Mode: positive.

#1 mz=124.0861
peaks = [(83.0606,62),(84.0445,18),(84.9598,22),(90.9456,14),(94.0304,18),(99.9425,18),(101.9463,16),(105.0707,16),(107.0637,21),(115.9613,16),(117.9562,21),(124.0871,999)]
Best ion formula, uncertain: C6H10N3+. Eluted at 697 s.

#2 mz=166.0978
peaks = [(80.9496,59),(84.0450,129,"C4H6NO+ (loss of C4H6N2)"),(120.0792,52),(124.0874,982,"C6H10N3+ (loss of C2H2O)"),(125.0870,108),(142.9680,96),(148.0843,110),(151.1036,71),(166.0973,999,"precursor")]
C8H12N3O+; most likely C8H11N3O as [M+H]+. No structure assigned. Eluted at 714 s.
Chance of each structure for C8H11N3O [M+H]+: N-(2,4-diaminophenyl)acetamide, CC(=O)Nc1ccc(N)cc1N 0.06; CC(=O)Nc1ccc(C)c(N)n1 (in silico) 0.05; CC(=O)Nc1nc(N)ccc1C (in silico) 0.04; CC(=O)Nc1cc(C)cc(N)n1 (in silico) 0.04; none of these 0.81

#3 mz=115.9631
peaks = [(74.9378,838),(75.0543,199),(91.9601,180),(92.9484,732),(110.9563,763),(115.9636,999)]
Likely inorganic or metal-containing ion. Eluted at 718 s.

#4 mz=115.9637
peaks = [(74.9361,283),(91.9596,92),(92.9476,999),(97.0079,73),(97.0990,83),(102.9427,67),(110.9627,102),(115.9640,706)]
Likely inorganic or metal-containing ion. This scan alone may not settle the call. Eluted at 719 s.

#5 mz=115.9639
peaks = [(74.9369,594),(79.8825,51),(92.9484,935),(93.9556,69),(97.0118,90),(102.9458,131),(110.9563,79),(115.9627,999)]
Likely inorganic or metal-containing ion. Eluted at 720 s.

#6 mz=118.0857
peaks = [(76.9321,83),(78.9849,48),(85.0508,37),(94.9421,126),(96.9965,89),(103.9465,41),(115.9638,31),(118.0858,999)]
Best ion formula, uncertain: C5H12NO2+. This scan alone may not settle the call. Eluted at 736 s.

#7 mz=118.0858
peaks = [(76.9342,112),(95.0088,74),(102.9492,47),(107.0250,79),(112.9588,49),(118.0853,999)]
Best ion formula, uncertain: C5H12NO2+. Eluted at 737 s.

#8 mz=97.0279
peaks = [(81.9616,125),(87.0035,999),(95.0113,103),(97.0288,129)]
Best ion formula, uncertain: C5H5O2+. Much of the strong signal is not assigned to this ion. Eluted at 749 s.

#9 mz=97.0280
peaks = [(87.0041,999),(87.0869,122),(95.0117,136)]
C5H5O2+; most likely C5H4O2 as [M+H]+. No structure assigned. Eluted at 750 s.

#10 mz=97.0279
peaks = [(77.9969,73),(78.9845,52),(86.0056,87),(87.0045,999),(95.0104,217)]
Best ion formula, uncertain: C5H5O2+. This scan alone may not settle the call. Eluted at 752 s.

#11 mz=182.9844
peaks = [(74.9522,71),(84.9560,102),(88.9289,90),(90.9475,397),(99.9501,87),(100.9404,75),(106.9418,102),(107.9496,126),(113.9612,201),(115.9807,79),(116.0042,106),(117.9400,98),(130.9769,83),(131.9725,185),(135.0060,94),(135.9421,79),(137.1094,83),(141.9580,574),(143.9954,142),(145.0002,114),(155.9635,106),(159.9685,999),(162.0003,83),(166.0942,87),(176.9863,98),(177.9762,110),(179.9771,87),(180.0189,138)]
Likely inorganic or metal-containing ion. This scan alone may not settle the call. Eluted at 753 s.

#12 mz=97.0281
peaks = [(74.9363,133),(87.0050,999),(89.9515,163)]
Best ion formula, uncertain: C5H5O2+. Eluted at 754 s.

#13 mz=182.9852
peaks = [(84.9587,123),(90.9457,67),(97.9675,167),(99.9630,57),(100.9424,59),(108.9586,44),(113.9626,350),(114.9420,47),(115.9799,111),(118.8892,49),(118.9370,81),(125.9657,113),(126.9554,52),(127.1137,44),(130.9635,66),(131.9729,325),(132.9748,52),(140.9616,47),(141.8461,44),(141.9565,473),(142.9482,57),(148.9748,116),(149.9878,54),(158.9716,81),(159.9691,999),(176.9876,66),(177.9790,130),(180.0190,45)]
Likely inorganic or metal-containing ion. Eluted at 755 s.

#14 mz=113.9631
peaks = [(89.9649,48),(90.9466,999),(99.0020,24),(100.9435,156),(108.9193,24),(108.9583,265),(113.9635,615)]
Reads as iron adduct ion (FeC2H4NO+). This scan alone may not settle the call. Eluted at 757 s.

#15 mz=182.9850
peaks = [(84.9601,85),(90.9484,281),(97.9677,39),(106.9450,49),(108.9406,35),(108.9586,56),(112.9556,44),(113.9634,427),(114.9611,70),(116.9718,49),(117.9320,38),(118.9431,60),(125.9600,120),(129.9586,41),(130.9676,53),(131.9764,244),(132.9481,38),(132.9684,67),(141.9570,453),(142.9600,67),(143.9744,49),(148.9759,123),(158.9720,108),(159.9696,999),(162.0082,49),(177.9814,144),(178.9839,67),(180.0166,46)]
Likely inorganic or metal-containing ion. Eluted at 757 s.

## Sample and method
Species named by the depositors: Escherichia coli
MS platform: maXis 4G
Preparation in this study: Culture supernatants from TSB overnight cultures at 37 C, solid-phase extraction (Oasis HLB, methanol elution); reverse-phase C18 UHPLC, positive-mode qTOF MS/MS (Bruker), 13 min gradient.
Material: culture supernatant
Medium: tryptic soy broth
Extract: solid-phase extraction, methanol eluate
Title: AMG Bloom Attack
